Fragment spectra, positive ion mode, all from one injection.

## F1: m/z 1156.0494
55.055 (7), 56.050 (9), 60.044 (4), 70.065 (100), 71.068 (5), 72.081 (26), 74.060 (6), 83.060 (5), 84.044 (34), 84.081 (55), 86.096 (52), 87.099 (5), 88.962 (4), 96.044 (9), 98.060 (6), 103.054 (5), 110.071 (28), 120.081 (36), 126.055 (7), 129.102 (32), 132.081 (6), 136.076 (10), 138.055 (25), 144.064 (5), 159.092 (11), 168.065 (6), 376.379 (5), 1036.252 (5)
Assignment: Fragments with one fitting formula: 159.092 C10H11N2+, 138.055 C7H8NO2+, 132.081 C9H10N+, 126.055 C6H8NO2+, 110.071 C5H8N3+, 98.060 C5H8NO+, 96.044 C5H6NO+, 86.096 C5H12N+, 84.081 C5H10N+, 84.044 C4H6NO+, 74.060 C3H8NO+, 72.081 C4H10N+, 70.065 C4H8N+, 56.050 C3H6N+, 55.055 C4H7+. Formula: undetermined. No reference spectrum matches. It comes off at 5.4 min.

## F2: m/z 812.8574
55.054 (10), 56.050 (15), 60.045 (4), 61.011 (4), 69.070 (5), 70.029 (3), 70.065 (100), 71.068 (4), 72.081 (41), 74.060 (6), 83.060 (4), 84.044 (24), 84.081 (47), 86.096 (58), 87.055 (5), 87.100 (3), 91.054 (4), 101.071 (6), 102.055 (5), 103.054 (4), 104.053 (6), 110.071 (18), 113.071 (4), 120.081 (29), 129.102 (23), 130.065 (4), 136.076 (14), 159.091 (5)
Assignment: Fragments with one fitting formula: 159.091 C10H11N2+, 110.071 C5H8N3+, 102.055 C4H8NO2+, 101.071 C4H9N2O+, 86.096 C5H12N+, 84.081 C5H10N+, 84.044 C4H6NO+, 74.060 C3H8NO+, 72.081 C4H10N+, 70.065 C4H8N+, 69.070 C5H9+, 56.050 C3H6N+, 55.054 C4H7+. Formula: undetermined. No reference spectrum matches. It comes off at 5.4 min.

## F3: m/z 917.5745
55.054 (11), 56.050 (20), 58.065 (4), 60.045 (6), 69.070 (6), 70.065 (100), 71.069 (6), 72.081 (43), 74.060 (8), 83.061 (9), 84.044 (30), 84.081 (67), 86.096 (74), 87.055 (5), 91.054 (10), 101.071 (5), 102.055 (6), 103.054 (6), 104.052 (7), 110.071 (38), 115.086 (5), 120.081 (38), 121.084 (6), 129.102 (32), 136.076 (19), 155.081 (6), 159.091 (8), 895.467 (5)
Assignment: Fragments with one fitting formula: 159.091 C10H11N2+, 110.071 C5H8N3+, 103.054 C8H7+, 102.055 C4H8NO2+, 101.071 C4H9N2O+, 91.054 C7H7+, 86.096 C5H12N+, 84.081 C5H10N+, 84.044 C4H6NO+, 83.061 C4H7N2+, 74.060 C3H8NO+, 72.081 C4H10N+, 70.065 C4H8N+, 69.070 C5H9+, 60.045 C2H6NO+, 56.050 C3H6N+, 55.054 C4H7+. Formula: undetermined. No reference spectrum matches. It comes off at 5.4 min.

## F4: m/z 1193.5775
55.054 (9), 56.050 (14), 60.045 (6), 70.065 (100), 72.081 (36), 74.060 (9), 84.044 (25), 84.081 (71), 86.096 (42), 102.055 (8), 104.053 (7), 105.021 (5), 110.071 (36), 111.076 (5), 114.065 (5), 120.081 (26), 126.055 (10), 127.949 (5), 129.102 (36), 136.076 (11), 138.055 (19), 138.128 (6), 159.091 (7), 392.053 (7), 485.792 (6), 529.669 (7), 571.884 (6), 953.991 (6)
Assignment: Ion formula probably C63H77N12O12+. It comes off at 5.4 min.
Peak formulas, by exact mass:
159.091 C10H11N2+
138.128 C9H16N+
138.055 C7H8NO2+
126.055 C6H8NO2+
110.071 C5H8N3+
102.055 C4H8NO2+
86.096 C5H12N+
84.081 C5H10N+
84.044 C4H6NO+
74.060 C3H8NO+
72.081 C4H10N+
70.065 C4H8N+
60.045 C2H6NO+
56.050 C3H6N+
55.054 C4H7+

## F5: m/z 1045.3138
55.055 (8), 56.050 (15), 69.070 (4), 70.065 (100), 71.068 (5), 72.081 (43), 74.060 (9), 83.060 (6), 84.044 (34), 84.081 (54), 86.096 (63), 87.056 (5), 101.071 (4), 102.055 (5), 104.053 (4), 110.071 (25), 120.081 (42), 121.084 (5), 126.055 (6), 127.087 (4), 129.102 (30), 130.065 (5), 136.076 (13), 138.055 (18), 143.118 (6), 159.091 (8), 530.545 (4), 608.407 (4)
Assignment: Fragments with one fitting formula: 159.091 C10H11N2+, 143.118 C7H15N2O+, 138.055 C7H8NO2+, 130.065 C9H8N+, 126.055 C6H8NO2+, 110.071 C5H8N3+, 102.055 C4H8NO2+, 87.056 C3H7N2O+, 86.096 C5H12N+, 84.081 C5H10N+, 84.044 C4H6NO+, 83.060 C4H7N2+, 74.060 C3H8NO+, 72.081 C4H10N+, 70.065 C4H8N+, 56.050 C3H6N+, 55.055 C4H7+. Formula: undetermined. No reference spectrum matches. It comes off at 5.4 min.

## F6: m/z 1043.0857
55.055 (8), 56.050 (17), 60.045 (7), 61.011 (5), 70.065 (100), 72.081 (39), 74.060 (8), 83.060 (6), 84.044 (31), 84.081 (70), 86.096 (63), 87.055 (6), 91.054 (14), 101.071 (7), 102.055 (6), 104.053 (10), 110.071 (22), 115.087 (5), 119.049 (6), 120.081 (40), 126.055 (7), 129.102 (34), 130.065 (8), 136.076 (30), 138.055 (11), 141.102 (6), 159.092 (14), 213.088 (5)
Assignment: Fragments with one fitting formula: 159.092 C10H11N2+, 141.102 C7H13N2O+, 138.055 C7H8NO2+, 130.065 C9H8N+, 126.055 C6H8NO2+, 115.087 C5H11N2O+, 102.055 C4H8NO2+, 101.071 C4H9N2O+, 91.054 C7H7+, 87.055 C3H7N2O+, 86.096 C5H12N+, 84.081 C5H10N+, 84.044 C4H6NO+, 83.060 C4H7N2+, 74.060 C3H8NO+, 72.081 C4H10N+, 70.065 C4H8N+, 60.045 C2H6NO+, 56.050 C3H6N+, 55.055 C4H7+. Formula: undetermined. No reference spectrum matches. It comes off at 5.4 min.

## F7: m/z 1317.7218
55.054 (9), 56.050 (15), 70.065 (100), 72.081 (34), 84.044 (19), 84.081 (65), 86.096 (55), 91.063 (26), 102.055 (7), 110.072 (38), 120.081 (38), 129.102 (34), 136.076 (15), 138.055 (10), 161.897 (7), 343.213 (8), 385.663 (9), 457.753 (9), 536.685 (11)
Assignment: Fragments with one fitting formula: 138.055 C7H8NO2+, 102.055 C4H8NO2+, 86.096 C5H12N+, 84.081 C5H10N+, 84.044 C4H6NO+, 72.081 C4H10N+, 70.065 C4H8N+, 56.050 C3H6N+, 55.054 C4H7+. Formula: undetermined. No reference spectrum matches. It comes off at 5.4 min.

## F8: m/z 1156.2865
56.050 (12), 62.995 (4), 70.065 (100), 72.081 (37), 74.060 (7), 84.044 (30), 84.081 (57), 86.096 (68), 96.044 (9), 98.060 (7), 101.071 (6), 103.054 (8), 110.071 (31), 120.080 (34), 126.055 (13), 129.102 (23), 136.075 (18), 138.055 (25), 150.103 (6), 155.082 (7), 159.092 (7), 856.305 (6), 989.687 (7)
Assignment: Fragments with one fitting formula: 159.092 C10H11N2+, 138.055 C7H8NO2+, 126.055 C6H8NO2+, 110.071 C5H8N3+, 103.054 C8H7+, 101.071 C4H9N2O+, 98.060 C5H8NO+, 96.044 C5H6NO+, 86.096 C5H12N+, 84.081 C5H10N+, 84.044 C4H6NO+, 74.060 C3H8NO+, 72.081 C4H10N+, 70.065 C4H8N+, 56.050 C3H6N+. Formula: undetermined. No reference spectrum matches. It comes off at 5.4 min.

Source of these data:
Source: Mus musculus
Mass spectrometer: Q Exactive
Preparation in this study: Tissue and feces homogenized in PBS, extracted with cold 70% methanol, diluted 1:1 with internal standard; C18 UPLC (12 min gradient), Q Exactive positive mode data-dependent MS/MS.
Material: liver
Extract: 70% methanol
Genotype: Baat knockout
Dataset: BAAT knockout mouse metabolome
Repository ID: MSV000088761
